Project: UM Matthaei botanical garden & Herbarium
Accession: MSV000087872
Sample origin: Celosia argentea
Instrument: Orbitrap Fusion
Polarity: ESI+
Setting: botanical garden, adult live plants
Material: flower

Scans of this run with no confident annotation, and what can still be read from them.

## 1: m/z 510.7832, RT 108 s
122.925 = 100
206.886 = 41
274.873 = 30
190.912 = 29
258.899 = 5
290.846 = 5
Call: Likely inorganic or metal-containing ion. (p = 0.80)

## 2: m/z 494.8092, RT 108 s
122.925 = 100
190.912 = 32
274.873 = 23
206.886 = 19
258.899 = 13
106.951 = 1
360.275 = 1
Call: Likely inorganic or metal-containing ion. (p = 0.80)

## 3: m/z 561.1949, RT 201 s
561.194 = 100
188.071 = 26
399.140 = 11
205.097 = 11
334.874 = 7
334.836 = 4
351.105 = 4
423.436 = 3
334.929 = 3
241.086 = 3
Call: Composition C26H34NaO12+; not identified further. A better scan would help confirm this.

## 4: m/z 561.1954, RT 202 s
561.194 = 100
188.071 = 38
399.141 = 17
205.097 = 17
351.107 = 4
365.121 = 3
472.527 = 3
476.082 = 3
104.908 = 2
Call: Composition C26H34NaO12+; not identified further. A better scan would help confirm this.

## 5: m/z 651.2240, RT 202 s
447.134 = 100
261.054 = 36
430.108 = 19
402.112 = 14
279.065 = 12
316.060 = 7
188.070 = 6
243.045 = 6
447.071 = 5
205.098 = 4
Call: Best ion formula, uncertain: C26H39N2O17+. Another ion of the same compound would help confirm this. (p = 0.60).
Peak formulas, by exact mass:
447.134 C15H27O15+
430.108 C13H22N2O14+•
316.060 C19H10NO4+
279.065 C17H11O4+
261.054 C17H9O3+
243.045 C5H11N2O9+
205.098 C11H13N2O2+
188.070 C11H10NO2+

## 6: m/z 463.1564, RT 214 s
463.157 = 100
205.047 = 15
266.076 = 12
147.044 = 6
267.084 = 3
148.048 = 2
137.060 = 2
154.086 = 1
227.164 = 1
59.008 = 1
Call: [M+Na]+ of C21H28O10; best candidate, uncertain: COc1cc(C(O)C(CO)Oc2c(OC)cc(C(O)C(O)CO)cc2OC)ccc1O. A better scan would help confirm this. (p = 0.53).
Peak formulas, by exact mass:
463.157 C21H28NaO10+ precursor
267.084 C11H16NaO6+
266.076 C11H15NaO6+•
227.164 C13H23O3+
205.047 C9H10NaO4+
147.044 C9H7O2+
137.060 C8H9O2+
Candidates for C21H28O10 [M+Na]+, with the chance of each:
COc1cc(C(O)C(CO)Oc2c(OC)cc(C(O)C(O)CO)cc2OC)ccc1O, p=53%
other, p=47%

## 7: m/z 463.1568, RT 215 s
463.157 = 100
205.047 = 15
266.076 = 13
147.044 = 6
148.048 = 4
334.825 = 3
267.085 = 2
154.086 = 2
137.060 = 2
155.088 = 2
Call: [M+Na]+ of C21H28O10; best candidate, uncertain: COc1cc(C(O)C(CO)Oc2c(OC)cc(C(O)C(O)CO)cc2OC)ccc1O. A better scan would help confirm this. (p = 0.55).
Peak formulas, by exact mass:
463.157 C21H28NaO10+ precursor
266.076 C11H15NaO6+•
205.047 C9H10NaO4+
147.044 C9H7O2+
137.060 C8H9O2+
Candidates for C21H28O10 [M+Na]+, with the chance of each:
COc1cc(C(O)C(CO)Oc2c(OC)cc(C(O)C(O)CO)cc2OC)ccc1O, p=55%
other, p=45%

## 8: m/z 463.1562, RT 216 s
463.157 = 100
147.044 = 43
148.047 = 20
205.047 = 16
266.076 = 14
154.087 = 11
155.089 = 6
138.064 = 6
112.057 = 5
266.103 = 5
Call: [M+Na]+ of C21H28O10; best candidate, uncertain: COc1cc(C(O)C(CO)Oc2c(OC)cc(C(O)C(O)CO)cc2OC)ccc1O. A better scan would help confirm this. (p = 0.54).
Peak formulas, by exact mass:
463.157 C21H28NaO10+ precursor
266.076 C11H15NaO6+•
205.047 C9H10NaO4+
147.044 C9H7O2+
Candidates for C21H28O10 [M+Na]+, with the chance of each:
COc1cc(C(O)C(CO)Oc2c(OC)cc(C(O)C(O)CO)cc2OC)ccc1O, p=54%
other, p=46%
